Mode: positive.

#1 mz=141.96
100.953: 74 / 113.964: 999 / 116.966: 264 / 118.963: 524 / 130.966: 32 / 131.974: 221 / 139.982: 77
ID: Likely inorganic or metal-containing ion. tR 3.5 min.

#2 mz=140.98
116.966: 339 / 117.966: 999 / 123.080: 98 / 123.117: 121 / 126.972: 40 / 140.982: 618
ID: Likely inorganic or metal-containing ion. tR 3.5 min.

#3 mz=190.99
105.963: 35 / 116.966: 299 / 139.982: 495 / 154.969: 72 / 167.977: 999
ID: Likely inorganic or metal-containing ion. tR 3.6 min.

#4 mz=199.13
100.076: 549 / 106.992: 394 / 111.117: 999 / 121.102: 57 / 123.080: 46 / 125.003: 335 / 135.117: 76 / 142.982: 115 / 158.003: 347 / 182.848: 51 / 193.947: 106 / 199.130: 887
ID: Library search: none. No formula scored well. tR 3.6 min.

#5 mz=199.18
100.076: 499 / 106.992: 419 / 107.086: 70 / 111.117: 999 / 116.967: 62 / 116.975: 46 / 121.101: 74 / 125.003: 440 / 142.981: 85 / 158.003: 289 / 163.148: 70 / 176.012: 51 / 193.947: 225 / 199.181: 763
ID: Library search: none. No formula scored well. By mass alone: 111.117 C8H15+. tR 3.6 min.

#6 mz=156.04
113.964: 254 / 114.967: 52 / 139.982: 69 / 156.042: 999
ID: Likely inorganic or metal-containing ion. A better scan would help confirm this. tR 3.6 min.

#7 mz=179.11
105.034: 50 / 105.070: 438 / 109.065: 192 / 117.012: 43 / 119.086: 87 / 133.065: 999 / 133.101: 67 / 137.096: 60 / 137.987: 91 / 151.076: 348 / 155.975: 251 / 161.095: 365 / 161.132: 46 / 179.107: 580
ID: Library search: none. No formula scored well. tR 3.6 min.

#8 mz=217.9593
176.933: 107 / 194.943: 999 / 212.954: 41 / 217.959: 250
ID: Likely inorganic or metal-containing ion. tR 3.7 min.

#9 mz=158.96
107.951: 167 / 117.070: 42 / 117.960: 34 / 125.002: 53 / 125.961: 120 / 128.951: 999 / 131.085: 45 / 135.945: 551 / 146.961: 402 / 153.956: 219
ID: Likely inorganic or metal-containing ion. tR 3.7 min.

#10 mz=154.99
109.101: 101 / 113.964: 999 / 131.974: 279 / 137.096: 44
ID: Likely inorganic or metal-containing ion. tR 3.8 min.

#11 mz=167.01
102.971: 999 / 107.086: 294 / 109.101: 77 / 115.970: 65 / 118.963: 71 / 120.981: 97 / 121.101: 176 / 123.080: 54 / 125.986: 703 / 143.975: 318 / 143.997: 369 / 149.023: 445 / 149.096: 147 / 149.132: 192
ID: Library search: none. No formula scored well. tR 3.8 min.

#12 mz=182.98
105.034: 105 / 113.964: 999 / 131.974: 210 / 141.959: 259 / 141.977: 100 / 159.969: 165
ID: Likely inorganic or metal-containing ion. A better scan would help confirm this. tR 3.8 min.

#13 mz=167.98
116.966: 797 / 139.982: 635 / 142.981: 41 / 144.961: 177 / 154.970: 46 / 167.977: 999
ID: Likely inorganic or metal-containing ion. tR 3.8 min.

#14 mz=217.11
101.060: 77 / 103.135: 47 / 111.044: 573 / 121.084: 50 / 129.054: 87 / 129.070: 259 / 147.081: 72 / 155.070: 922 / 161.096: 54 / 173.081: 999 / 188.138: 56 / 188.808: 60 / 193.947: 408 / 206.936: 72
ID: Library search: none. No formula scored well. tR 3.9 min.

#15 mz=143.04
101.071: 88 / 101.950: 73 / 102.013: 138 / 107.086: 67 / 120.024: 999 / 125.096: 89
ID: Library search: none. No formula scored well. tR 3.9 min.

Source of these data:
Instrument: qExactive
Run type: blank
Method: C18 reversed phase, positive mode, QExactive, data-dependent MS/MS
Title: Fermentation Festival Samples GNPS
Accession: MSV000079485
